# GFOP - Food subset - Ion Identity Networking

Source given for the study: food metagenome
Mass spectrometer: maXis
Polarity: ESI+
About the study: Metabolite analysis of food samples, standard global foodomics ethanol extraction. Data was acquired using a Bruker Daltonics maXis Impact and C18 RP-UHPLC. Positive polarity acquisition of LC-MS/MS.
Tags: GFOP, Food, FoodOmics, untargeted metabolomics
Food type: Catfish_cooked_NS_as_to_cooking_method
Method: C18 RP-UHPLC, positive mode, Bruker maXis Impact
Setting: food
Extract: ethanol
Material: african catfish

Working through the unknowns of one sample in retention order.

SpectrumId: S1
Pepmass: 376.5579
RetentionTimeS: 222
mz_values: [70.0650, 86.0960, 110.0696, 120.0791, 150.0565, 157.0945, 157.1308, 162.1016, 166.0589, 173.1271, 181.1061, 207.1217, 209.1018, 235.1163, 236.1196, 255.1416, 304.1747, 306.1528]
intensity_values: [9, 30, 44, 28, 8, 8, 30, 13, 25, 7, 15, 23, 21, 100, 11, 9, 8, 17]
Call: Low-mass fragments fit 86.0960 C5H12N+, 70.0650 C4H8N+. Commonly read as 86.0960 (leucine or isoleucine immonium), though other structures fit.

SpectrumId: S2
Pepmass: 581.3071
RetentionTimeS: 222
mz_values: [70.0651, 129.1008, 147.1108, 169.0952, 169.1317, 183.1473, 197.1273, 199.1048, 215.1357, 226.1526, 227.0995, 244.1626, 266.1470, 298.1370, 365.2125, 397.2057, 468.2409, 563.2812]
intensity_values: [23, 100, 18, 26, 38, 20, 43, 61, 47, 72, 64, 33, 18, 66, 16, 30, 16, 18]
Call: Low-mass fragments fit 70.0651 C4H8N+. Commonly read as 70.0651 (proline immonium), though other structures fit.

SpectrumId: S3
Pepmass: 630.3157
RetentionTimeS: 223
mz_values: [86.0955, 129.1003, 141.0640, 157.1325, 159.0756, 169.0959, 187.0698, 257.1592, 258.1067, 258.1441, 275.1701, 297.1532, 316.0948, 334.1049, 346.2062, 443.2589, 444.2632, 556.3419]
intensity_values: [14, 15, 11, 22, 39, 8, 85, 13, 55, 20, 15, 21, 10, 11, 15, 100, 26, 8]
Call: Low-mass fragments fit 159.0756 C6H11N2O3+, 86.0955 C5H12N+.

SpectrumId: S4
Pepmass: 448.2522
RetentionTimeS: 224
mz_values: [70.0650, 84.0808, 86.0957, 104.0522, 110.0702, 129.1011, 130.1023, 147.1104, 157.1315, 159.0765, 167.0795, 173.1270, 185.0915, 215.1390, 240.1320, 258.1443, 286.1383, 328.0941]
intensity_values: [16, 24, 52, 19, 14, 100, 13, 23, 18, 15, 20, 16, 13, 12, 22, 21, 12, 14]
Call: Low-mass fragments fit 110.0702 C5H8N3+, 86.0957 C5H12N+, 84.0808 C5H10N+, 70.0650 C4H8N+. Commonly read as 86.0957 (leucine or isoleucine immonium), 84.0808 (lysine or pipecolate immonium), 70.0650 (proline immonium), though other structures fit.

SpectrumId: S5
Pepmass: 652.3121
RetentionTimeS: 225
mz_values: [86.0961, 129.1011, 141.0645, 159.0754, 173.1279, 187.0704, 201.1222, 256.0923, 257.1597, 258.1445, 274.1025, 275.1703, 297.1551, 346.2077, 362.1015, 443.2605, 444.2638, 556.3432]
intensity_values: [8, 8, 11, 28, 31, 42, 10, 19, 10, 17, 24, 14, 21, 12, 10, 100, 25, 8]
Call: Low-mass fragments fit 159.0754 C6H11N2O3+, 141.0645 C6H9N2O2+, 86.0961 C5H12N+.

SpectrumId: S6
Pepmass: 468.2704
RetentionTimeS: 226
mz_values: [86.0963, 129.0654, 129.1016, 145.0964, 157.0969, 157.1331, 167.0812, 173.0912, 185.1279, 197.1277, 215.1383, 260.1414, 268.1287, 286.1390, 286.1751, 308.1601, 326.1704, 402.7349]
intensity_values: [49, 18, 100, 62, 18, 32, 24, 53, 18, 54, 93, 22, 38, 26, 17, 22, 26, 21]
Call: Low-mass fragments fit 157.1331 C8H17N2O+, 145.0964 C6H13N2O2+, 86.0963 C5H12N+. Commonly read as 86.0963 (leucine or isoleucine immonium), though other structures fit.

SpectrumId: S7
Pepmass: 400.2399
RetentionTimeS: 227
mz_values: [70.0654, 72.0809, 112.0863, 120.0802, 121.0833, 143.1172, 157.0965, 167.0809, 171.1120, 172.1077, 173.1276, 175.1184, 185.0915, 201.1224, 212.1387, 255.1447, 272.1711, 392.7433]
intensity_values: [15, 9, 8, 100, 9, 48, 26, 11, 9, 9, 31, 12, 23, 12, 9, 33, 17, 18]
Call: Low-mass fragments fit 72.0809 C4H10N+, 70.0654 C4H8N+. Commonly read as 70.0654 (proline immonium), though other structures fit.

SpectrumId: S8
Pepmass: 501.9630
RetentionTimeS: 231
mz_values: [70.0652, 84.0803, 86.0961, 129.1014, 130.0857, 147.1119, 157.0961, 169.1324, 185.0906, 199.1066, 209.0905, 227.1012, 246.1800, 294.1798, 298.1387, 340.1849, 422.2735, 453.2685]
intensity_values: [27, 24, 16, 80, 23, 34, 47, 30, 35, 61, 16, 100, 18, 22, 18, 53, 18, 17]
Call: Low-mass fragments fit 147.1119 C6H15N2O2+, 86.0961 C5H12N+, 84.0803 C5H10N+, 70.0652 C4H8N+. Commonly read as 86.0961 (leucine or isoleucine immonium), 84.0803 (lysine or pipecolate immonium), 70.0652 (proline immonium), though other structures fit.

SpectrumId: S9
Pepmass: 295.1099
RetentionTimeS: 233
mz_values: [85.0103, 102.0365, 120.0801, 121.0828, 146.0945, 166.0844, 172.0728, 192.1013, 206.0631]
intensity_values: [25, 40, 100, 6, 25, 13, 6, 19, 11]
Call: C14H19N2O3S+; most likely C14H18N2O3S as [M+H]+. No structure assigned. Confidence 0.89.
Chance of each structure for C14H18N2O3S [M+H]+: 0.20 CC1NC(C(=O)NC(Cc2ccccc2)C(=O)O)CS1 | 0.80 something else

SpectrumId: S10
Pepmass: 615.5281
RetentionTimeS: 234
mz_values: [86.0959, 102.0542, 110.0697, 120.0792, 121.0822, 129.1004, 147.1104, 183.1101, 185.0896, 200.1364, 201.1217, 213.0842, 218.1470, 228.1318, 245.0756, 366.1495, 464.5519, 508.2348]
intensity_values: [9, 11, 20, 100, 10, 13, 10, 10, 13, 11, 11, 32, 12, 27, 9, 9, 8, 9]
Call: Low-mass fragments fit 102.0542 C4H8NO2+, 86.0959 C5H12N+.

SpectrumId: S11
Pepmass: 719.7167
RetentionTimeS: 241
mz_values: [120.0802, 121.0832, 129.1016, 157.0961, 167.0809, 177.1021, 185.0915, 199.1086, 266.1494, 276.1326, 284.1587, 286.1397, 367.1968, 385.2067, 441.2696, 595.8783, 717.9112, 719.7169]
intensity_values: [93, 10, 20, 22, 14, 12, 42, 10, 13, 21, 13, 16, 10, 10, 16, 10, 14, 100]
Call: Unassigned.

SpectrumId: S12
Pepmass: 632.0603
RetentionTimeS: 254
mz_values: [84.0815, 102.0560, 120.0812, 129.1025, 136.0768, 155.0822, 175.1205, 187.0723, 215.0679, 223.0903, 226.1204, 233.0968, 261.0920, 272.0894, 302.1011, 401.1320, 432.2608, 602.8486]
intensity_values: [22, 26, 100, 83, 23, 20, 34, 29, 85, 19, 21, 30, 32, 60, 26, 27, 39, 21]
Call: Unassigned.

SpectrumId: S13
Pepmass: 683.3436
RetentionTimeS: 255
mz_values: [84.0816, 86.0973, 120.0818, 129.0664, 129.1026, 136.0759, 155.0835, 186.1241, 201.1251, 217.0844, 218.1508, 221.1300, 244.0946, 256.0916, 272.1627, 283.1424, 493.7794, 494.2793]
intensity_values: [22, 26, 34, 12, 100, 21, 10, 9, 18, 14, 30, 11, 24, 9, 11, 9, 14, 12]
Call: Low-mass fragments fit 136.0759 C8H10NO+. Commonly read as 136.0759 (tyrosine immonium), though other structures fit.

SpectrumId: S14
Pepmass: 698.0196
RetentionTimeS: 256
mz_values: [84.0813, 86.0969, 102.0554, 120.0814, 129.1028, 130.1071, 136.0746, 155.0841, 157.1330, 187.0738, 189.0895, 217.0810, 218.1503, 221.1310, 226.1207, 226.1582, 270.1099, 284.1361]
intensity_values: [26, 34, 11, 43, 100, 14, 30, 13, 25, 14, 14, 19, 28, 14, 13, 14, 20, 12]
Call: Low-mass fragments fit 157.1330 C8H17N2O+, 155.0841 C12H11+, 102.0554 C4H8NO2+, 86.0969 C5H12N+, 84.0813 C5H10N+. Commonly read as 86.0969 (leucine or isoleucine immonium), 84.0813 (lysine or pipecolate immonium), though other structures fit.

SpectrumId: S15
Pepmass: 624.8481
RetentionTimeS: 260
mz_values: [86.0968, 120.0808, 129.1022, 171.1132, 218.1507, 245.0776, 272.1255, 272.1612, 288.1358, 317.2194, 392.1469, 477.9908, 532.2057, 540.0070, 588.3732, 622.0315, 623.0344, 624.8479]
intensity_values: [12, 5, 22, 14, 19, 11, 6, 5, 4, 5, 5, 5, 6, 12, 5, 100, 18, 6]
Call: Low-mass fragments fit 86.0968 C5H12N+.

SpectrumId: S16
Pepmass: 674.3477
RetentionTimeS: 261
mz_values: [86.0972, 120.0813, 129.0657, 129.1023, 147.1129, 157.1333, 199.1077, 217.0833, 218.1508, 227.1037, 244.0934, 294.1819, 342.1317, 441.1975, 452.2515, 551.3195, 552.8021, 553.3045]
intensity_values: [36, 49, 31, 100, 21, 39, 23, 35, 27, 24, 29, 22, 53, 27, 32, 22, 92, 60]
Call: Low-mass fragments fit 157.1333 C8H17N2O+.

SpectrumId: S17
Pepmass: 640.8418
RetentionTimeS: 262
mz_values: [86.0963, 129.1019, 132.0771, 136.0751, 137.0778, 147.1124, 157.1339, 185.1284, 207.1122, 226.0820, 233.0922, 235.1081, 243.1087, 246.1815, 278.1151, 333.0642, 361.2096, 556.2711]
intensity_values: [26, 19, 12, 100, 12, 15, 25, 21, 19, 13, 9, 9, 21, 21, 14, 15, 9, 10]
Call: Low-mass fragments fit 136.0751 C8H10NO+, 86.0963 C5H12N+. Commonly read as 136.0751 (tyrosine immonium), 86.0963 (leucine or isoleucine immonium), though other structures fit.

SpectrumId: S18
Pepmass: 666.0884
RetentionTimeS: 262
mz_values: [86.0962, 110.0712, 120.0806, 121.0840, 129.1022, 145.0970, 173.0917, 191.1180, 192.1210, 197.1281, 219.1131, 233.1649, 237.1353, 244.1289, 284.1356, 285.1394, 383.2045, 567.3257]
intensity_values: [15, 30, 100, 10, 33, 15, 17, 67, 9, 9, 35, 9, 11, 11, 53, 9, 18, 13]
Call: Low-mass fragments fit 86.0962 C5H12N+. Commonly read as 86.0962 (leucine or isoleucine immonium), though other structures fit. Formula candidates: C19H30N3O19P2+ (score 0.10, explains 93%).

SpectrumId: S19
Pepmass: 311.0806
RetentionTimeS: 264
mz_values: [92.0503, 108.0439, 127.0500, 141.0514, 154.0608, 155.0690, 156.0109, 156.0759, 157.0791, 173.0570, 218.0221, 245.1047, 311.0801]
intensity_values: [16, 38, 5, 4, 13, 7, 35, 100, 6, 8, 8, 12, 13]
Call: Likely Sulfadimethoxine, COc1cc(NS(=O)(=O)c2ccc(N)cc2)nc(OC)n1 (C12H14N4O4S, [M+H]+). Confidence 0.79.
Chance of each structure for C12H14N4O4S [M+H]+: 0.79 Sulfadimethoxine, COc1cc(NS(=O)(=O)c2ccc(N)cc2)nc(OC)n1 | 0.09 sulphamoprine, COc1cc(OC)nc(NS(=O)(=O)c2ccc(N)cc2)n1 | 0.05 Sulfadoxine, COc1ncnc(NS(=O)(=O)c2ccc(N)cc2)c1OC | 0.07 something else

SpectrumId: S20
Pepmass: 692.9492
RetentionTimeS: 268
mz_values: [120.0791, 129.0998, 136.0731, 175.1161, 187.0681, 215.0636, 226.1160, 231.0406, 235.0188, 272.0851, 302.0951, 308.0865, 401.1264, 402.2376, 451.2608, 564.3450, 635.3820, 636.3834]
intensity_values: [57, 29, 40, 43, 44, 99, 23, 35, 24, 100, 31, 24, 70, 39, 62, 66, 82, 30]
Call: Unassigned.

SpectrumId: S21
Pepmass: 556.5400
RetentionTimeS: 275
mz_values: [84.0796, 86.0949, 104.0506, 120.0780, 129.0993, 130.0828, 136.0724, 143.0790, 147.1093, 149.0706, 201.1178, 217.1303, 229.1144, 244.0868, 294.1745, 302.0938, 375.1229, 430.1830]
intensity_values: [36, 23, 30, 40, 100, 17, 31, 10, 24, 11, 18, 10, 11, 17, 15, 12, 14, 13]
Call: Low-mass fragments fit 84.0796 C5H10N+. Commonly read as 84.0796 (lysine or pipecolate immonium), though other structures fit.

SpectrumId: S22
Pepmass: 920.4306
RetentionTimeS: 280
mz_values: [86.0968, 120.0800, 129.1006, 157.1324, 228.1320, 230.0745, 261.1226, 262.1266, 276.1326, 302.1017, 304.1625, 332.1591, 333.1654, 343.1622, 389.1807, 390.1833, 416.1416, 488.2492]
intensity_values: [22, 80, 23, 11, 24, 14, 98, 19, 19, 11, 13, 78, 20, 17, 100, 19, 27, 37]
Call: Low-mass fragments fit 86.0968 C5H12N+. Commonly read as 86.0968 (leucine or isoleucine immonium), though other structures fit.

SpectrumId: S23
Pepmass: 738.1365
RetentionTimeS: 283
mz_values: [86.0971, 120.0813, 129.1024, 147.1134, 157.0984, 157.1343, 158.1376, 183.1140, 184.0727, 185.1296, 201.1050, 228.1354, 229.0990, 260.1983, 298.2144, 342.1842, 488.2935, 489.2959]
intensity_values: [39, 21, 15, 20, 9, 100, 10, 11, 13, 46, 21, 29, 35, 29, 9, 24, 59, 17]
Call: No confident match or formula.

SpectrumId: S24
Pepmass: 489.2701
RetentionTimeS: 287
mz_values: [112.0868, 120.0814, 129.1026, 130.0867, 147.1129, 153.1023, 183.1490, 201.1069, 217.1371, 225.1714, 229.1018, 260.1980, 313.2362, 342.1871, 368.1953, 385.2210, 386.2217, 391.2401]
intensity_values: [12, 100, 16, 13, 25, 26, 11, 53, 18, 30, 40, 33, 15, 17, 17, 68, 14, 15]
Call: Mass differences fit C6H8O6 to 313.2362. Tentative composition C25H37N4O6+. The call may need more than this one scan.

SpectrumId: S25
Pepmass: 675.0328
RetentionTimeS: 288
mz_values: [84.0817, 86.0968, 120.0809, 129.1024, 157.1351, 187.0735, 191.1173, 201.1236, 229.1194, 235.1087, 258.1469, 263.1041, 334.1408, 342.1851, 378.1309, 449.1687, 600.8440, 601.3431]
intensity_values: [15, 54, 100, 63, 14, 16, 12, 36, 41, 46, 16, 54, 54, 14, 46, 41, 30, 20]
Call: Low-mass fragments fit 86.0968 C5H12N+. Commonly read as 86.0968 (leucine or isoleucine immonium), though other structures fit.
